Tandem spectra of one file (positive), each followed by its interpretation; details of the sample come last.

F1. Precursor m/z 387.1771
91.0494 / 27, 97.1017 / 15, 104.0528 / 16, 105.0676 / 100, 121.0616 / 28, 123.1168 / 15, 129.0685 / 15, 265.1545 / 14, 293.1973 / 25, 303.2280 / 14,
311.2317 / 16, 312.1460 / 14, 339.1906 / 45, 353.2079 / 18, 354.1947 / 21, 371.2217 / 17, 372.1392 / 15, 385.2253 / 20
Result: [M+H]+ of C22H26O6, probably Cc1ccc(C2OC3COC(c4ccc(C)cc4)OC3C(C(O)CO)O2)cc1. Some main peaks are unassigned, so the spectrum may be mixed. Eluted at 1048 s.

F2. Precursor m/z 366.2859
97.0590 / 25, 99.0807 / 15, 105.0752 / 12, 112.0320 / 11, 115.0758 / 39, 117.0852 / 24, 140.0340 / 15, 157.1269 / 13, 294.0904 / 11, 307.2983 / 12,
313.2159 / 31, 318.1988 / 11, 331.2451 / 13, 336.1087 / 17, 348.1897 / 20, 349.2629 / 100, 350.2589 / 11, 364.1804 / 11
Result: Mass differences fit H2O + NH3 to 331.2451. Eluted at 1049 s.

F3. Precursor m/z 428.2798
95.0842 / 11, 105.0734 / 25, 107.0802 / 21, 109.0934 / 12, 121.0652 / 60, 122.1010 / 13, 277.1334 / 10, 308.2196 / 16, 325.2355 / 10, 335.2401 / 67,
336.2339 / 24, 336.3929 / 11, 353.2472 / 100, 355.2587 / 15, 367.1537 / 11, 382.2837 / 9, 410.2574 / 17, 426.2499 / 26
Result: Mass differences fit C2H5NO2 to 353.2472. Formula candidates: C26H38NO4+ 0.29. Eluted at 1051 s.

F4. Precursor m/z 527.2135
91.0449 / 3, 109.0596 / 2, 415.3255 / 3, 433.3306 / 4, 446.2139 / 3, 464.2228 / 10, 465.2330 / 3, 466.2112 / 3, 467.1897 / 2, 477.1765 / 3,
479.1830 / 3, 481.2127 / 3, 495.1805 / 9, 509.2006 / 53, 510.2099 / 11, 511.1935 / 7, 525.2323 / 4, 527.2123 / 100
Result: Mass differences fit H2O to 509.2006, CH4O to 495.1805. Formula candidates: C31H31N2O6+ 0.08. Eluted at 1055 s.

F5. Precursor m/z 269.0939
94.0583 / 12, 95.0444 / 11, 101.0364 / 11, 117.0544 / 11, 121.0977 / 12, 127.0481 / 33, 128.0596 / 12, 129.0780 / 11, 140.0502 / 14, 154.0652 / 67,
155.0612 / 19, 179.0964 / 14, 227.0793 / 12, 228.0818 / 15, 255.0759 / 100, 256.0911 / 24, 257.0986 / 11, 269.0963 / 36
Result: Mass differences fit C5H7NO3 to 140.0502. Formula candidates: C15H13N2O3+ 0.26; C12H17N2O3S+ 0.13. Eluted at 1061 s.

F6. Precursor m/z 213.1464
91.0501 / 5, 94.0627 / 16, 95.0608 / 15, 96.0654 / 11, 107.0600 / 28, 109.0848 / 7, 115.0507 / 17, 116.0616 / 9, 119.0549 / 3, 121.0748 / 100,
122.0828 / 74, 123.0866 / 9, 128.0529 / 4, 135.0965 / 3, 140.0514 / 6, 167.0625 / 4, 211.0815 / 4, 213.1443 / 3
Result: Mass differences fit C3H9NO2 to 122.0828. Eluted at 1064 s.

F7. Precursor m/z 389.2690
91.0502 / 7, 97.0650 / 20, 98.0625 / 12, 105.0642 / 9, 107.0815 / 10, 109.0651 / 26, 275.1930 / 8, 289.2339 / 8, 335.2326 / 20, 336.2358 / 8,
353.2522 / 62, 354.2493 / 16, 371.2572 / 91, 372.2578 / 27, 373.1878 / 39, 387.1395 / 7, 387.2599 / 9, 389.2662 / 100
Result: C24H37O4+; most likely C24H36O4 as [M+H]+. No structure assigned. Eluted at 1067 s.

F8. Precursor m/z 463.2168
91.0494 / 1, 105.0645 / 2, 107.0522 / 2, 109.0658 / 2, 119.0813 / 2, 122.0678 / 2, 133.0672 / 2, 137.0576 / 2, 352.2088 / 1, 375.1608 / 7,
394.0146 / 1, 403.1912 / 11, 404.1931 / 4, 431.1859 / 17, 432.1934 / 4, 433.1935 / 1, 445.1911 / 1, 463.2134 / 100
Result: Mass differences fit CH4O to 431.1859, C2H4O2 to 403.1912. Eluted at 1069 s.

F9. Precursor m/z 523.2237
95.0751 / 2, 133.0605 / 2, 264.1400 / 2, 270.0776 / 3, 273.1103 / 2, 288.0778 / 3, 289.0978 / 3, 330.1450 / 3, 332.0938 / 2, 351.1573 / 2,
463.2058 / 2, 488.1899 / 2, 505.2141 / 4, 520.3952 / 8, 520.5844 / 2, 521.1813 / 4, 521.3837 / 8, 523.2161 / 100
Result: Mass differences fit H2O to 505.2141. Eluted at 1071 s.

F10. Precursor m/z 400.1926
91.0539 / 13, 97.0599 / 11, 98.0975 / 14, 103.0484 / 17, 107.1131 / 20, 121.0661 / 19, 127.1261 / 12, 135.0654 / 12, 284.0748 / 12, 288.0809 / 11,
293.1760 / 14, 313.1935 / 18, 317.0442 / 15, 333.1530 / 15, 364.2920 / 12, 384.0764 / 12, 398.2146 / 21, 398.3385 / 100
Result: Small ions: 103.0484 C3H7N2O2+, 98.0975 C6H12N+. Eluted at 1074 s.

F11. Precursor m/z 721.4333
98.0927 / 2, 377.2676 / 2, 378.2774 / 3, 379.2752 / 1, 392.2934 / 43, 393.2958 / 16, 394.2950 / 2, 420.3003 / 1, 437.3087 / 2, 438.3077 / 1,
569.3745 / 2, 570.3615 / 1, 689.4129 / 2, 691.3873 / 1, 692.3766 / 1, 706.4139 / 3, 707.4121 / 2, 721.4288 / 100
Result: No annotation. Eluted at 1078 s.

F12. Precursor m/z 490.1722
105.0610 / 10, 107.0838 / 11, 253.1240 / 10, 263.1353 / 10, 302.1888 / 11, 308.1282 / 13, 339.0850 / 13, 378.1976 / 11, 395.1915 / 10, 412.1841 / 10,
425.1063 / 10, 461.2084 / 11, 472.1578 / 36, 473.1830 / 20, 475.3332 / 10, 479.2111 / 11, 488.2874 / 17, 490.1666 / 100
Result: Mass differences fit H2O to 472.1578. Eluted at 1079 s.

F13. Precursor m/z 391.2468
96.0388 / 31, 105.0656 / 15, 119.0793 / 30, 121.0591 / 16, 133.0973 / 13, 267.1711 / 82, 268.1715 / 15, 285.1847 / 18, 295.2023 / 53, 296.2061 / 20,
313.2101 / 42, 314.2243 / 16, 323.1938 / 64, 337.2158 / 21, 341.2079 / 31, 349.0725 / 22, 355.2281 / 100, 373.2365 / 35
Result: Mass differences fit H2O to 373.2365, 3 H2O to 337.2158. Small ions: 119.0793 C4H11N2O2+. Eluted at 1086 s.

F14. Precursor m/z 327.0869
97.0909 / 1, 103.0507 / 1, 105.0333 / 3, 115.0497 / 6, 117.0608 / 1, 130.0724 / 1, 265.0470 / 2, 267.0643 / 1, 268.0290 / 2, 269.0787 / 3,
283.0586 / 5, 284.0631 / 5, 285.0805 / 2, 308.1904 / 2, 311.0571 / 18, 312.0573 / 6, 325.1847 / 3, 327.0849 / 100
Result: Tentative composition C18H15O6+. Eluted at 1087 s.
Peak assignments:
m/z 105.0333 C7H5O+
m/z 265.0470 C16H9O4+ (loss of C2H6O2)
m/z 267.0643 C16H11O4+ (loss of C2H4O2)
m/z 269.0787 C16H13O4+ (loss of C2H2O2)
m/z 283.0586 C16H11O5+ (loss of C2H4O)
m/z 311.0571 C17H11O6+ (loss of CH4)
m/z 327.0849 C18H15O6+ precursor

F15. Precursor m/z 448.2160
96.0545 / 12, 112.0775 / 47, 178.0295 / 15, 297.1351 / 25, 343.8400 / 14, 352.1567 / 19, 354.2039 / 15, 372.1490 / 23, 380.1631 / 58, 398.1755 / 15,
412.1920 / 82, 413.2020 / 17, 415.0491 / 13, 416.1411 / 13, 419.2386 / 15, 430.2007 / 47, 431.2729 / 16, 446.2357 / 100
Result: Mass differences fit H2O to 430.2007, 2 H2O to 412.1920. Eluted at 1088 s.

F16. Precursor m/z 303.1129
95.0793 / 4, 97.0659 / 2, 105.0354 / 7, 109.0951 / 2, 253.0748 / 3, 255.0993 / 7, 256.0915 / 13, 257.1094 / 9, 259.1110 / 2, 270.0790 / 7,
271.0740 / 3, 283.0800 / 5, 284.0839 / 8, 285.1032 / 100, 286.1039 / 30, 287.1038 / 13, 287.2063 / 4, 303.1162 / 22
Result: Mass differences fit H2O to 285.1032. Formula candidates: C16H16FN2O3+ 0.77. The first would be C16H15FN2O3 as [M+H]+. Assuming C16H16FN2O3+: fragments: 285.1032 C16H14FN2O2+, 257.1094 C15H14FN2O+, 255.0993 C16H15O3+, 105.0354 C4H6FO2+. Eluted at 1093 s.

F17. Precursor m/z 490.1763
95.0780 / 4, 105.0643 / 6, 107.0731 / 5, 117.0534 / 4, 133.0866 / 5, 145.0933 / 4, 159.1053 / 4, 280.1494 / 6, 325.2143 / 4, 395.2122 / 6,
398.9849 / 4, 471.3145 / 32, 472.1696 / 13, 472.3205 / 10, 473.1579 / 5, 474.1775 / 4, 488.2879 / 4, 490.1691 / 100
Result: Small ions: 117.0534 C5H9O3+. Eluted at 1100 s.

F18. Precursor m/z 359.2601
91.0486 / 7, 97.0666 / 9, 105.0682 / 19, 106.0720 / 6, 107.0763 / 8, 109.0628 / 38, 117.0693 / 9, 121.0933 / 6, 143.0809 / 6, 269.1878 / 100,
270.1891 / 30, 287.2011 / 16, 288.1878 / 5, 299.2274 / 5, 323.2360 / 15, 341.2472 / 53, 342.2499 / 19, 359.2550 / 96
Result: C23H35O3+; most likely C23H34O3 as [M+H]+. No structure assigned. Class: Steroids and steroid derivatives. Eluted at 1101 s.
Peak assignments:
m/z 105.0682 C8H9+
m/z 109.0628 C7H9O+
m/z 117.0693 C9H9+
m/z 269.1878 C19H25O+ (loss of C4H10O2)
m/z 287.2011 C19H27O2+ (loss of C4H8O)
m/z 323.2360 C23H31O+ (loss of 2 H2O)
m/z 341.2472 C23H33O2+ (loss of H2O)
m/z 359.2550 C23H35O3+ precursor

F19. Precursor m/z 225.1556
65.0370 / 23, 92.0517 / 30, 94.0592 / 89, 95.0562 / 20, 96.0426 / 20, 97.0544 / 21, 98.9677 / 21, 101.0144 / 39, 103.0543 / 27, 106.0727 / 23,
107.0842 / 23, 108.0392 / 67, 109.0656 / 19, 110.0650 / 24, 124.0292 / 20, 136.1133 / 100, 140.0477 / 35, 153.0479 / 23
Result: Unassigned. Eluted at 1102 s.

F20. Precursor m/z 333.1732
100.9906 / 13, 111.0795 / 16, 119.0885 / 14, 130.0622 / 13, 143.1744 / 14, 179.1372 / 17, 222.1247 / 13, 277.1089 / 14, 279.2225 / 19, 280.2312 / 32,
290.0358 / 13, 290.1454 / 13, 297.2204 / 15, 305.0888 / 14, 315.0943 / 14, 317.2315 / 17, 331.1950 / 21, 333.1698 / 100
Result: Mass differences fit C4H8 to 277.1089. Eluted at 1103 s.

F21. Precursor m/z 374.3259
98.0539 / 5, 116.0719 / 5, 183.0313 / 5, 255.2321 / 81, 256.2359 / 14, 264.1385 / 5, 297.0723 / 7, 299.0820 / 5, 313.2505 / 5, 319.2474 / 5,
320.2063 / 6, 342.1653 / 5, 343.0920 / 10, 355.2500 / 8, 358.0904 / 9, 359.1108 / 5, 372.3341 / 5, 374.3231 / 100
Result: Small ions: 116.0719 C5H10NO2+. Formula candidates: C21H44NO4+ 0.15. Eluted at 1105 s.

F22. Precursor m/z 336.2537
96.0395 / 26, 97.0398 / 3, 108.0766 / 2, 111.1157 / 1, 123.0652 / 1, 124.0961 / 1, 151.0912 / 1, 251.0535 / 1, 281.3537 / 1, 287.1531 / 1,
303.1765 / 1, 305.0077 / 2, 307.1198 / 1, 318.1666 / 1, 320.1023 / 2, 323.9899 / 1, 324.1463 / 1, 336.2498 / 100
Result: Tentative composition C20H34NO3+. Eluted at 1117 s.

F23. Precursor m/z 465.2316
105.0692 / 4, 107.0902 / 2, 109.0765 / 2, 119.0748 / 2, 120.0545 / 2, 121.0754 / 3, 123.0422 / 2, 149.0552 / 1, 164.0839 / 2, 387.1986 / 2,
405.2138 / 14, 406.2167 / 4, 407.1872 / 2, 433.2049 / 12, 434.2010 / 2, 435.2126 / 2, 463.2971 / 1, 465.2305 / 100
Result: Mass differences fit CH4O to 433.2049. Small ions: 109.0765 C6H9N2+. Eluted at 1123 s.

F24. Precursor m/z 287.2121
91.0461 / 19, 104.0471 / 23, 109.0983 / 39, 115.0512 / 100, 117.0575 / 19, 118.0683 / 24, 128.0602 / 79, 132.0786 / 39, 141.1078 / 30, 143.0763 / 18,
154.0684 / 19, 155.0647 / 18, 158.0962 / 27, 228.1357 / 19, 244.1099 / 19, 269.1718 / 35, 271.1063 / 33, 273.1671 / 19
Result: Tentative composition C18H27N2O+. Some main peaks are unassigned, so the spectrum may be mixed. Eluted at 1130 s.

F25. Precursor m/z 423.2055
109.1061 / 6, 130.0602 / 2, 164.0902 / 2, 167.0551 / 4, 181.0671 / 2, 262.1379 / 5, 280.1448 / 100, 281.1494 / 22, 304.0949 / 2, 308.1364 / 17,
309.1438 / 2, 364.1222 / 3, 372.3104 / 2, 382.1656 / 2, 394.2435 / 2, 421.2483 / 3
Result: C23H27N4O4+; most likely C23H26N4O4 as [M+H]+. No structure assigned. Class: Carboxylic acids and derivatives. A better scan would help confirm this. Eluted at 1137 s.
Chance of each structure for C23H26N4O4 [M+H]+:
CCC(C)C(NC(=O)c1cc2c(cn1)[nH]c1ccccc12)C(=O)N1CCCC1C(=O)O, p=0.15
CC(C)CC(NC(=O)c1cc2c(cn1)[nH]c1ccccc12)C(=O)N1CCCC1C(=O)O, p=0.12
none of these, p=0.73
Peak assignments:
m/z 167.0551 C6H7N4O2+
m/z 280.1448 C17H18N3O+ (loss of C6H9NO3)
m/z 308.1364 C18H18N3O2+ (loss of C5H9NO2)

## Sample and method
Sample origin: Bacteria (unidentified marine isolate)
Mass spectrometer: micrOTOF-Q II
Preparation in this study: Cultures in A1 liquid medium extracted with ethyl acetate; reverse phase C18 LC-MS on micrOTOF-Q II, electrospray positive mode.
Medium: A1 liquid medium
Method: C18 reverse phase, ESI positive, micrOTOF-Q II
Material: bacterial culture extract
Extract: ethyl acetate
Insecticidal activity class: C
Dataset: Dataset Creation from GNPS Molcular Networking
